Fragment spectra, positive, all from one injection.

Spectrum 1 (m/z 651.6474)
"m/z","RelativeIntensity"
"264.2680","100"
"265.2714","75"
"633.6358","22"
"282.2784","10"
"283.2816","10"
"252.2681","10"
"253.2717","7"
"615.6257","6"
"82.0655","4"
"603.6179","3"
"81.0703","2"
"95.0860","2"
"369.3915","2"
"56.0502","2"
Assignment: Composition C42H84NO3+; not identified further. What was isolated is the M+1 isotope of that ion. Observed at 15.0 min. CE 30.

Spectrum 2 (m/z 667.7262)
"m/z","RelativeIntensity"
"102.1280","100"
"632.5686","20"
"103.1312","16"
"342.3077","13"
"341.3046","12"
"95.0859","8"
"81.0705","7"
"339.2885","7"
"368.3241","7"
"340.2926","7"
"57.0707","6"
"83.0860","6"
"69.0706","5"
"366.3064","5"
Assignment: By mass alone: 102.1280 C6H16N+, 95.0859 C7H11+, 83.0860 C6H11+, 81.0705 C6H9+. The spectrum may be mixed. Observed at 14.9 min. CE 30.

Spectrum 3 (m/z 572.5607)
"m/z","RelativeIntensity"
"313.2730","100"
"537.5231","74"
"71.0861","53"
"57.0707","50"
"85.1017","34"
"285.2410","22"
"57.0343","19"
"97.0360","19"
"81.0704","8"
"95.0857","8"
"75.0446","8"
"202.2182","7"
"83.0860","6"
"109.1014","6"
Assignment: Composition C35H74NO4+; not identified further. Observed at 15.0 min. CE 30.

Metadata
Source: Mus musculus
Acquired on: Thermo Q Exactive Plus Orbitrap
Time: 48 hours after transfection
Material: Neuro2A cells
Strain: N2A Piezo1 knockout cell line
Method: positive ionization, reversed phase lipidomics
Sample: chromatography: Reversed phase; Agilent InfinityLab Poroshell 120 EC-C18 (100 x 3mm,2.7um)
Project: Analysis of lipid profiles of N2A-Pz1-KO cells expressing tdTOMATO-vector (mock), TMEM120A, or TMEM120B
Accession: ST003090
